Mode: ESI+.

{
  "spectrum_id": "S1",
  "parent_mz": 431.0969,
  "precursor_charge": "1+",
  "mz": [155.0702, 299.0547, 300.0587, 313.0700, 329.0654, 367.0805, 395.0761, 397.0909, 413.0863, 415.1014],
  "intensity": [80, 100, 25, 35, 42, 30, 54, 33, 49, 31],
  "ion": ["C8H11O3+", "C16H11O6+ loss of C5H8O4", "", "C17H13O6+ loss of C4H6O4", "C17H13O7+ loss of C4H6O3", "C20H15O7+ loss of CH2O2 + H2O", "C21H15O8+ loss of 2 H2O", "", "C21H17O9+ loss of H2O", ""]
}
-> Likely formula C21H18O10 ([M+H]+, ion C21H19O10+). Likely class: Flavonoids. Eluted at 3.0 min.
Candidates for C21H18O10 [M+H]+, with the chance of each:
  Derhamnosylmaysin, CC1OC(c2c(O)cc3oc(-c4ccc(O)c(O)c4)cc(=O)c3c2O)C(O)C(O)C1=O: 0.12
  something else: 0.88

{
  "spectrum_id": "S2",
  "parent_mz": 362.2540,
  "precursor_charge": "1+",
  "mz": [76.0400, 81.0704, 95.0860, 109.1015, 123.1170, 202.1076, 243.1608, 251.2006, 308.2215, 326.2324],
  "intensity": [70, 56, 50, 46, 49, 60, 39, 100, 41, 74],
  "ion": ["", "C6H9+", "C7H11+", "C8H13+", "C9H15+", "C9H16NO4+ loss of C9H20O2", "C13H23O4+ loss of C5H13NO2", "C16H27O2+ loss of C2H9NO4", "C18H30NO3+ loss of 3 H2O", "C18H32NO4+ loss of 2 H2O"]
}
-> Tentative composition C18H36NO6+. Eluted at 3.0 min.

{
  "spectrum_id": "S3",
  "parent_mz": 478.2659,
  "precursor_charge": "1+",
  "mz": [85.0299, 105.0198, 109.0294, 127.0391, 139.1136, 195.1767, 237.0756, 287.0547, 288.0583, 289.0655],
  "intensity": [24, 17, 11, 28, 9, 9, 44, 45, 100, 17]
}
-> Tentative composition C22H40NO10+. A better scan would help confirm this. Some main peaks are unassigned, so the spectrum may be mixed. Eluted at 3.0 min.

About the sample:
Sample origin: Zea mays
MS platform: Q-Exactive
Sample metadata: health: infected; method: Q-Exactive LC-MS/MS
Data set: 3D-Maize I
